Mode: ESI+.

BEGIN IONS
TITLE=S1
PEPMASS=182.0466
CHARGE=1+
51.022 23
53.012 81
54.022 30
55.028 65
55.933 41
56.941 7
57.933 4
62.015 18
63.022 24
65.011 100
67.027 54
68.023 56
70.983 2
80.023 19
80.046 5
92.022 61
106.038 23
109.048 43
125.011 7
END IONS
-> By mass alone: 68.023 C2H2N3+, 67.027 C3H3N2+, 55.028 C2H3N2+. Eluted at 51 s.

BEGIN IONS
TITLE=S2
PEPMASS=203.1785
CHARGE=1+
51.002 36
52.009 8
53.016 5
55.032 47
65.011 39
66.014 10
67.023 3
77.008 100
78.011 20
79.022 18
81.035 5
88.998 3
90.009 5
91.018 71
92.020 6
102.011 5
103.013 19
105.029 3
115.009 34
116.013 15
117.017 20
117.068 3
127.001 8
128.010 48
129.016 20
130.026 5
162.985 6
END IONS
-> Composition C15H23+; not identified further. This scan alone may not settle the call. Much of the strong signal is not assigned to this ion. Eluted at 104 s.

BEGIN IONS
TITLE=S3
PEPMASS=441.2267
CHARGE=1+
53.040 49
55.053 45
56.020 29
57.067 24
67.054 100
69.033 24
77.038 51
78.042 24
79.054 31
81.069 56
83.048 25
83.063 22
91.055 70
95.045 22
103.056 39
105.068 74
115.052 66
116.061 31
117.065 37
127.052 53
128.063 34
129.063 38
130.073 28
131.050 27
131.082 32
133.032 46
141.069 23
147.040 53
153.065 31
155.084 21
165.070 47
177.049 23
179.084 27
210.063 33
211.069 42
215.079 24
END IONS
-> By mass alone: 91.055 C7H7+, 79.054 C6H7+, 55.053 C4H7+, 53.040 C4H5+. Possible markers: 91.055 (benzyl or tropylium). Eluted at 77 s.

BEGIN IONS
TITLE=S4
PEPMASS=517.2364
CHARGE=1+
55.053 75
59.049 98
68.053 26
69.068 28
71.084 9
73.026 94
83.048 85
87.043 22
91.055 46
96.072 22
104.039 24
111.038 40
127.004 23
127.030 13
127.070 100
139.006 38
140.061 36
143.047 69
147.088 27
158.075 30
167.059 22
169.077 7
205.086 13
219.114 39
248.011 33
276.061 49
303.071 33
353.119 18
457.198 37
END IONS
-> By mass alone: 91.055 C7H7+, 87.043 C4H7O2+, 71.084 C5H11+, 59.049 C3H7O+, 55.053 C4H7+. Possible markers: 91.055 (benzyl or tropylium). Eluted at 73 s.

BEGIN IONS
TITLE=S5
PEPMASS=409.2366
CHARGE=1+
55.053 71 C4H7+
67.054 91 C5H7+
69.035 27
69.069 47 C5H9+
77.039 80 C6H5+
79.054 57 C6H7+
81.068 18 C6H9+
91.052 60 C7H7+
93.066 45
97.067 18
105.034 70 C7H5O+
105.069 40 C8H9+
106.036 19
115.053 44 C9H7+
119.092 23
127.052 36
128.062 46
133.028 35 C8H5O2+
141.067 62
142.074 18
143.083 28
153.065 39
155.046 25
157.065 30 C11H9O+
159.042 37 C10H7O2+
165.067 77
166.078 18
167.084 19 C13H11+
178.077 75
181.064 100 C13H9O+
181.094 19
182.065 33
182.083 18
196.087 31
207.077 30
229.094 27
END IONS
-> Best ion formula, uncertain: C26H33O4+. Eluted at 109 s.
Chance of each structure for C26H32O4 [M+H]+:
- CC12CCC3C(CCC4=CC(=O)CCC43CO)C1CCC2OC(=O)c1ccccc1, p=0.32
- other, p=0.68

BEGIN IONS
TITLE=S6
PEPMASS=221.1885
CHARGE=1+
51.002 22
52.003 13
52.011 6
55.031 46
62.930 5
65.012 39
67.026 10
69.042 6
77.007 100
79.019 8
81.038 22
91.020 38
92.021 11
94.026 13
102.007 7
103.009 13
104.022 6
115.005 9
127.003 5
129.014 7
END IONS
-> Best ion formula, uncertain: C15H25O+. Another ion of the same compound would help confirm this. Much of the strong signal is not assigned to this ion. Eluted at 68 s.

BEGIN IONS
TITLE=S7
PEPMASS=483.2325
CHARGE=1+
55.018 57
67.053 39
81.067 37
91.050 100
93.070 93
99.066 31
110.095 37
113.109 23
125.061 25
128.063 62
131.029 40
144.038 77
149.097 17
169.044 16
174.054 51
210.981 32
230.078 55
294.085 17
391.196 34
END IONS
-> By mass alone: 125.061 C7H9O2+, 93.070 C7H9+, 55.018 C3H3O+. Eluted at 93 s.

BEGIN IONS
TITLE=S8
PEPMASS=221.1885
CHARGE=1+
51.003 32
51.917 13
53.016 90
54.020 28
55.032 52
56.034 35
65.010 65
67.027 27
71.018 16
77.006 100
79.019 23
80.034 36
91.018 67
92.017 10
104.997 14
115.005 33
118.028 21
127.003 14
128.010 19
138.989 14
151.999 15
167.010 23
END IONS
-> Best ion formula, uncertain: C15H25O+. Another ion of the same compound would help confirm this. Much of the strong signal is not assigned to this ion. Eluted at 106 s.

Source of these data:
Source: Antarctic bacteria
MS platform: Agilent QTOF
Medium: ISP4
Dataset: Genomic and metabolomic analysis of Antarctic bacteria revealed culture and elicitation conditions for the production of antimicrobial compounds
